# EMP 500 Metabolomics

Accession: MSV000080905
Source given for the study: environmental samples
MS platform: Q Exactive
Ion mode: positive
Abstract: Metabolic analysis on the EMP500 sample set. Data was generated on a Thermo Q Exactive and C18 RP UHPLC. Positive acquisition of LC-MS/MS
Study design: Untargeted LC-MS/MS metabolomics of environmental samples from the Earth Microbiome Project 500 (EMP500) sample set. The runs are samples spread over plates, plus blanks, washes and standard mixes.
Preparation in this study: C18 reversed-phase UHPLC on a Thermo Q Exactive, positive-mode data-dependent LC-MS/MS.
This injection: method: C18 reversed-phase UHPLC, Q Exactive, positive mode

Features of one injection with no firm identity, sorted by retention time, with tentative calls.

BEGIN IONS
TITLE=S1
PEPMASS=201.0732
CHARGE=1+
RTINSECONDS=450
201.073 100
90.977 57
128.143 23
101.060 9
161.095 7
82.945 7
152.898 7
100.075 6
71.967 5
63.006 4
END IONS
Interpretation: Best ion formula, uncertain: C7H14NaO5+. This scan alone may not settle the call.

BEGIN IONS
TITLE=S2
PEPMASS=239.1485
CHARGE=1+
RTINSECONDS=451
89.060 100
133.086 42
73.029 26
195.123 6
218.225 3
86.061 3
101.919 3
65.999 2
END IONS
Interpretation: Likely pentaethylene glycol, OCCOCCOCCOCCOCCO (C10H22O6, [M+H]+). Confidence 0.87.
Fragment ions: m/z 73.029 C3H5O2+; m/z 89.060 C4H9O2+ (*CCOCCO); m/z 133.086 C6H13O3+ (*CCOCCOCCO); m/z 195.123 C8H19O5+
Possible structures for C10H22O6 [M+H]+ (probability): pentaethylene glycol, OCCOCCOCCOCCOCCO 87%; not listed 13%

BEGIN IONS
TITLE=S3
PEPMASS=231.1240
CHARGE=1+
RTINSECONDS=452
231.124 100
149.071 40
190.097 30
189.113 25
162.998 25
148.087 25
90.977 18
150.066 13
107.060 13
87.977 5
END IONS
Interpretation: The ion is C12H15N4O+. This scan alone may not settle the call. Confidence 0.97.
Fragment ions: m/z 107.060 C6H7N2+; m/z 148.087 C8H10N3+; m/z 149.071 C8H9N2O+; m/z 150.066 C7H8N3O+; m/z 189.113 C10H13N4+; m/z 190.097 C10H12N3O+; m/z 231.124 C12H15N4O+ precursor

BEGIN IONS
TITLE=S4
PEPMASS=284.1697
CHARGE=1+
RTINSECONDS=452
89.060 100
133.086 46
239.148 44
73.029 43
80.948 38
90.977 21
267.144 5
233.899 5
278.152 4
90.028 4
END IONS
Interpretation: Ion C11H26NO7+, likely [M+NH4]+ of C11H22O7; structure open. Confidence 0.89.
Fragment ions: m/z 73.029 C3H5O2+; m/z 89.060 C4H9O2+; m/z 133.086 C6H13O3+; m/z 239.148 C10H23O6+; m/z 267.144 C11H23O7+
Possible structures for C11H22O7 [M+NH4]+ (probability): O=COCCOCCOCCOCCOCCO (in silico) 18%; not listed 82%

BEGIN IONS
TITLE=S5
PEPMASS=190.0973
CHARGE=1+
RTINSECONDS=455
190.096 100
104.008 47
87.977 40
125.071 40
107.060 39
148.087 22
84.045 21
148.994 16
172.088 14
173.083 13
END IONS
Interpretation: Losses from the precursor: H2O to 172.088, C2H2O to 148.087. Fragments with one fitting formula: 107.060 C6H7N2+, 84.045 C4H6NO+.

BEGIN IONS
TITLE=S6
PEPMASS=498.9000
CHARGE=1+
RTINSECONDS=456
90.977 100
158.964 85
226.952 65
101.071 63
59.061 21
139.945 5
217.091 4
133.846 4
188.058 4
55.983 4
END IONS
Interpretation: Probably not a sample metabolite as such: salt cluster ion, C7H3O10F6Na6+. Confidence 0.96.

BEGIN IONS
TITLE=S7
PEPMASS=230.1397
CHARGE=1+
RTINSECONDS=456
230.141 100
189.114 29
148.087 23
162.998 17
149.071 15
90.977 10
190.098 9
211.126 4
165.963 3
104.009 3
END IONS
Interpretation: Best ion formula, uncertain: C12H16N5+.

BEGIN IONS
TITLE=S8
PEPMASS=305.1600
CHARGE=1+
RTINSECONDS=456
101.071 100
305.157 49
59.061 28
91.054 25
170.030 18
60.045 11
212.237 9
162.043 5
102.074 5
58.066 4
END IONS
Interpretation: Best ion formula, uncertain: C14H25O7+. May be an in-source fragment. Much of the strong signal is not assigned to this ion.

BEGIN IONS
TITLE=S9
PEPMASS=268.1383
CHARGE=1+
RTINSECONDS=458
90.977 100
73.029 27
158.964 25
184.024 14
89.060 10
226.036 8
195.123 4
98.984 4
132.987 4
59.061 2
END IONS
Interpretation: Fragments with one fitting formula: 89.060 C4H9O2+, 73.029 C3H5O2+.

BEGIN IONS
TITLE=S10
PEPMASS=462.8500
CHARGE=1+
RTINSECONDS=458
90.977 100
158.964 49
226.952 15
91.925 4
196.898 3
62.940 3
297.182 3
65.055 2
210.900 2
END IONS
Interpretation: Probably not a sample metabolite as such: salt cluster ion, C4H8O10Cl2Na6K+. Confidence 0.87.

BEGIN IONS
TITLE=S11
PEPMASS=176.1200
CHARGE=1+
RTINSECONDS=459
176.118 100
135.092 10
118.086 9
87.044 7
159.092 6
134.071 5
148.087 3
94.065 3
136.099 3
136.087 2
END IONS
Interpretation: Best ion formula, uncertain: C10H14N3+. Confidence 0.85.
Fragment ions: m/z 94.065 C6H8N+; m/z 134.071 C7H8N3+; m/z 135.092 C8H11N2+; m/z 136.087 C7H10N3+; m/z 136.099 C8H12N2+•; m/z 148.087 C8H10N3+; m/z 159.092 C10H11N2+; m/z 176.118 C10H14N3+ precursor

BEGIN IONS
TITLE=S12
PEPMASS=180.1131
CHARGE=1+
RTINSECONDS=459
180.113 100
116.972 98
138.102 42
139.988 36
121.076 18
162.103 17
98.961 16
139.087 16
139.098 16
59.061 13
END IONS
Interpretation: Ion C9H14N3O+, likely [M+H]+ of C9H13N3O; structure open.

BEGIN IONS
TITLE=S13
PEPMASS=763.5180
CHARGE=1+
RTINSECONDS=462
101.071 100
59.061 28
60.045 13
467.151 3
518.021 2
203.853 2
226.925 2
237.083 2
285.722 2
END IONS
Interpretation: Fragments with one fitting formula: 101.071 C4H9N2O+, 60.045 C2H6NO+, 59.061 C2H7N2+.

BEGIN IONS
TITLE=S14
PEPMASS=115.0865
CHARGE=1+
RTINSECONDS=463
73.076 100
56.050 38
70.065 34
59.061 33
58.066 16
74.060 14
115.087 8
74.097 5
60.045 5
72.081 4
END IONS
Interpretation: Ion C5H11N2O+, likely [M+H]+ of C5H10N2O; structure open. Confidence 0.89.
Fragment ions: m/z 56.050 C3H6N+; m/z 58.066 C3H8N+; m/z 59.061 C2H7N2+; m/z 60.045 C2H6NO+; m/z 70.065 C4H8N+; m/z 73.076 C3H9N2+; m/z 74.060 C3H8NO+; m/z 115.087 C5H11N2O+ precursor
Possible structures for C5H10N2O [M+H]+ (probability): N-(1-aminopropylidene)acetamide, CCC(N)=NC(C)=O 10%; N-ethanimidoyl-N-methylacetamide, CC(=N)N(C)C(C)=O 5%; not listed 85%

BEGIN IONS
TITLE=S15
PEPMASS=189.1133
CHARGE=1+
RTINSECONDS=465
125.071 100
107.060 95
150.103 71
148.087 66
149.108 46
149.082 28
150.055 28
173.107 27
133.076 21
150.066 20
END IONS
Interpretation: The ion is C10H13N4+. This scan alone may not settle the call. Confidence 0.93.
Fragment ions: m/z 107.060 C6H7N2+; m/z 133.076 C8H9N2+; m/z 148.087 C8H10N3+; m/z 149.082 C7H9N4+; m/z 149.108 C9H13N2+; m/z 150.103 C8H12N3+

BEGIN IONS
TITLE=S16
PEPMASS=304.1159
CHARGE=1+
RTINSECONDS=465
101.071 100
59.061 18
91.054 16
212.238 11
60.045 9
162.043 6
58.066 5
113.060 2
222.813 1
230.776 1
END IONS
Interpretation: Fragments with one fitting formula: 101.071 C4H9N2O+, 91.054 C7H7+, 60.045 C2H6NO+, 59.061 C2H7N2+, 58.066 C3H8N+.

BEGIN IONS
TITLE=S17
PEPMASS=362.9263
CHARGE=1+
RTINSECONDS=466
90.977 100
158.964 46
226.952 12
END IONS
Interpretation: Probably not a sample metabolite as such: salt cluster ion, C5H5O10Na6+. Confidence 0.94.

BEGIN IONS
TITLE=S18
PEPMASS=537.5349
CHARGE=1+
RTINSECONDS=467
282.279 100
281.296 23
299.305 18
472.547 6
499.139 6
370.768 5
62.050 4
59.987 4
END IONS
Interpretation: [M+H]+ of C34H68N2O2; probably N-[2-(hexadecanoylamino)ethyl]hexadecanamide, CCCCCCCCCCCCCCCC(=O)NCCNC(=O)CCCCCCCCCCCCCCC or a near isomer. Confidence 0.72.
Fragment ions: m/z 281.296 C18H37N2+; m/z 282.279 C18H36NO+; m/z 299.305 C18H39N2O+
Possible structures for C34H68N2O2 [M+H]+ (probability): N-[2-(hexadecanoylamino)ethyl]hexadecanamide, CCCCCCCCCCCCCCCC(=O)NCCNC(=O)CCCCCCCCCCCCCCC 72%; 2-hexyl-N-[2-(2-hexyldecanoylamino)ethyl]decanamide, CCCCCCCCC(CCCCCC)C(=O)NCCNC(=O)C(CCCCCC)CCCCCCCC 4%; not listed 24%

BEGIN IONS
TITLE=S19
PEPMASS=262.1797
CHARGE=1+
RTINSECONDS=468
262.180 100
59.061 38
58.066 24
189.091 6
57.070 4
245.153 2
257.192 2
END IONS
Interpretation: The ion is C16H24NO2+. This scan alone may not settle the call.

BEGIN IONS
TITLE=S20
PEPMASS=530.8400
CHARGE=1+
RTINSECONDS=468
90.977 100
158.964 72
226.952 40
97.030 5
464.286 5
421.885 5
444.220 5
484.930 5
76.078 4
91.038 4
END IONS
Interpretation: Probably not a sample metabolite as such: salt cluster ion, C5H9O12Cl2Na7K+. Confidence 0.85.

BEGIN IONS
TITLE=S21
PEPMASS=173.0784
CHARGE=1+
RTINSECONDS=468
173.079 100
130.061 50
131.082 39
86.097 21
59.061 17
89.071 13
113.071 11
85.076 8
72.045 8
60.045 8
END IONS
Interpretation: Fragments with one fitting formula: 131.082 C5H11N2O2+, 113.071 C5H9N2O+.

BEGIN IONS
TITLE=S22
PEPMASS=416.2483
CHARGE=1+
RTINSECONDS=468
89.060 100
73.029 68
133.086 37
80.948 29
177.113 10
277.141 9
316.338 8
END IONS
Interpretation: Ion C17H38NO10+, likely [M+NH4]+ of C17H34O10; structure open. Confidence 0.88.
Fragment ions: m/z 73.029 C3H5O2+; m/z 89.060 C4H9O2+; m/z 133.086 C6H13O3+; m/z 177.113 C8H17O4+
Possible structures for C17H34O10 [M+NH4]+ (probability): O=COCCOCCOCCOCCOCCOCCOCCOCCO (in silico) 21%; not listed 79%

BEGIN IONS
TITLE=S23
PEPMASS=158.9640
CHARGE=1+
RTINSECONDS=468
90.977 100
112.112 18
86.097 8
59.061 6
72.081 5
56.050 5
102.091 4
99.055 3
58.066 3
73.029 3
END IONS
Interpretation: Likely inorganic or metal-containing ion. This scan alone may not settle the call. Confidence 0.78.

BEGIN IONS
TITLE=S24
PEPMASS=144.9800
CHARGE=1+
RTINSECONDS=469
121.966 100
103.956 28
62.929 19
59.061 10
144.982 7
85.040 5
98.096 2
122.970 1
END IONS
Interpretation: Likely inorganic or metal-containing ion. This scan alone may not settle the call. Confidence 0.77.

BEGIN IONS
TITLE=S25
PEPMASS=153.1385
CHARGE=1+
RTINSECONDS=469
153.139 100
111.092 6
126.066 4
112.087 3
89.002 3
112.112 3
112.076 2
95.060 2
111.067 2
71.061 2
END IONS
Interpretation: Best ion formula, uncertain: C9H17N2+.

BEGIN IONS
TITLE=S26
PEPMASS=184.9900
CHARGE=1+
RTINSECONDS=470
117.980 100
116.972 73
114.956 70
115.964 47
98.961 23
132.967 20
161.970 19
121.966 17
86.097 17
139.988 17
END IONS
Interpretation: Likely inorganic or metal-containing ion. Confidence 0.80.

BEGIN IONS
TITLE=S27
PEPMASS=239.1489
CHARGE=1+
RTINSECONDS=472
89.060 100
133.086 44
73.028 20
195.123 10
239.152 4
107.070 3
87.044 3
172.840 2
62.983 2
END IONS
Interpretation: Likely pentaethylene glycol, OCCOCCOCCOCCOCCO (C10H22O6, [M+H]+). Likely class: Organooxygen compounds. Confidence 0.88.
Fragment ions: m/z 73.028 C3H5O2+; m/z 89.060 C4H9O2+ (*CCOCCO); m/z 133.086 C6H13O3+ (*CCOCCOCCO); m/z 195.123 C8H19O5+; m/z 239.152 C10H23O6+ precursor
Possible structures for C10H22O6 [M+H]+ (probability): pentaethylene glycol, OCCOCCOCCOCCOCCO 88%; not listed 12%

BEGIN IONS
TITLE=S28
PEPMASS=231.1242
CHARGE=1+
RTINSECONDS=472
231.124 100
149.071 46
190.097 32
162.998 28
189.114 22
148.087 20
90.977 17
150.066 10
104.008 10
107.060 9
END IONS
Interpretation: The ion is C12H15N4O+. This scan alone may not settle the call. Confidence 0.96.
Fragment ions: m/z 107.060 C6H7N2+; m/z 148.087 C8H10N3+; m/z 149.071 C8H9N2O+; m/z 150.066 C7H8N3O+; m/z 189.114 C10H13N4+; m/z 190.097 C10H12N3O+; m/z 231.124 C12H15N4O+ precursor

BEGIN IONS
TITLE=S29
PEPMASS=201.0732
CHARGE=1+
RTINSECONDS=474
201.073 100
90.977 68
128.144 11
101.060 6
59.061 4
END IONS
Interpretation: Best ion formula, uncertain: C7H14NaO5+. This scan alone may not settle the call.

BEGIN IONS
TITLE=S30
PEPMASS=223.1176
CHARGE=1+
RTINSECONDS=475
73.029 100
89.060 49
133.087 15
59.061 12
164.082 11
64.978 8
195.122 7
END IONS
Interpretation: Tentatively 2-[2-[2-(2-hydroxyethoxy)ethoxy]ethoxy]ethyl formate, O=COCCOCCOCCOCCO (C9H18O6, [M+H]+). Confidence 0.54.
Fragment ions: m/z 73.029 C3H5O2+; m/z 89.060 C4H9O2+; m/z 133.087 C6H13O3+
Possible structures for C9H18O6 [M+H]+ (probability): 2-[2-[2-(2-hydroxyethoxy)ethoxy]ethoxy]ethyl formate, O=COCCOCCOCCOCCO 54%; not listed 46%
